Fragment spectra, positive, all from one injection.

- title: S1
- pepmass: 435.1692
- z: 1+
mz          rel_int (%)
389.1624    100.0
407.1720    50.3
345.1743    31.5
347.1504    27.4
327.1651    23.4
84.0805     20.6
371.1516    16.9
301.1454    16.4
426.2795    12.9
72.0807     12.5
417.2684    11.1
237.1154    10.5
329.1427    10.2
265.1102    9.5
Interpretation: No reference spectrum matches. Formula: undetermined. Fragments with one fitting formula: 84.0805 C5H10N+, 72.0807 C4H10N+. Often a marker: 84.0805 (lysine or pipecolate immonium); isomers are possible. Eluted at 12.0 min. Collision energy 32.

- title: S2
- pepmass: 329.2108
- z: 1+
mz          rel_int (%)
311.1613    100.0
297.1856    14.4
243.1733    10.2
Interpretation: Composition C21H29O3+; not identified further. This ion alone may not settle the call. The spectrum may be mixed. Eluted at 12.0 min. Collision energy 32.

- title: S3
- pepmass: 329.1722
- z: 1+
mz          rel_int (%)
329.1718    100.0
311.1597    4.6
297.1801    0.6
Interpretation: Best ion formula, uncertain: C18H26NaO4+. This ion alone may not settle the call. Eluted at 12.0 min. Collision energy 32.

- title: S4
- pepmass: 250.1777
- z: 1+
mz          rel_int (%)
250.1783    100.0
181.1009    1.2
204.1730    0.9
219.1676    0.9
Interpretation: Composition C13H25NNaO2+; not identified further. This ion alone may not settle the call. Eluted at 12.0 min. Collision energy 32.

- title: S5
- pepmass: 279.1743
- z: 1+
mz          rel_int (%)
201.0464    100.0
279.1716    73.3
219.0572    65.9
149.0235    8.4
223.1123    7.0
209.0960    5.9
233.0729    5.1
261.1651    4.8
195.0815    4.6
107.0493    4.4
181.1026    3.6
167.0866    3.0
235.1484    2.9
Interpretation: Composition C20H23O+; not identified further. A better scan would help confirm this. Eluted at 11.9 min. Collision energy 32.

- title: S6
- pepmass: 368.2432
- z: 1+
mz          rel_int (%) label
261.1848    100.0       C17H25O2+
131.0853    93.9        C10H11+
315.1932    86.8
297.1848    75.0        C20H25O2+ (H9NO3 lost)
117.0696    71.8        C9H9+
201.1655    66.5
243.1756    51.5
129.0704    51.0        C10H9+
269.1917    50.7
287.2011    50.0        C19H27O2+ (CH7NO3 lost)
145.1024    47.4
255.1774    40.1
333.2060    40.0        C20H29O4+ (H2O + NH3 lost)
143.0864    36.5        C11H11+
Interpretation: Best ion formula, uncertain: C20H34NO5+. Confidence 0.83. Eluted at 12.0 min. Collision energy 32.

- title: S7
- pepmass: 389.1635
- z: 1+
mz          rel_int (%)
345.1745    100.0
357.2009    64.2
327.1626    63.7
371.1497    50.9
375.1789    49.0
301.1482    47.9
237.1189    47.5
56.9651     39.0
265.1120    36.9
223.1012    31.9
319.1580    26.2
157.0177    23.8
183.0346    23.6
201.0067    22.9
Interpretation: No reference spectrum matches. Formula: undetermined. Neutral losses: CO2 to 345.1745. The spectrum may be mixed. Eluted at 12.0 min. Collision energy 32.

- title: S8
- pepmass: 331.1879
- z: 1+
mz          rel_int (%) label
331.1878    100.0       C18H28NaO4+ (precursor)
299.1997    2.0
313.1774    1.8         C18H26NaO3+ (H2O lost)
247.1306    0.7         C13H20NaO3+ (C5H8O lost)
131.0407    0.6
71.0848     0.6         C5H11+
81.0702     0.6         C6H9+
Interpretation: Best ion formula, uncertain: C18H28NaO4+. Confidence 0.77. Eluted at 11.9 min. Collision energy 32.

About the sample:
Sample origin: Homo sapiens
Acquired on: Thermo Q Exactive HF-X Orbitrap
Study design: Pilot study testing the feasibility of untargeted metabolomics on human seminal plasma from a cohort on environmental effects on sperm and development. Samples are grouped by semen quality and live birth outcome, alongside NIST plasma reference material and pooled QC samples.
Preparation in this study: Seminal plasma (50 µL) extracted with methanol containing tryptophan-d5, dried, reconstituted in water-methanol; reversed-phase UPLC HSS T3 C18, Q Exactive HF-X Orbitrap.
Birth outcome: Live birth
Clinical group: low semen quality
Material: seminal plasma
Project: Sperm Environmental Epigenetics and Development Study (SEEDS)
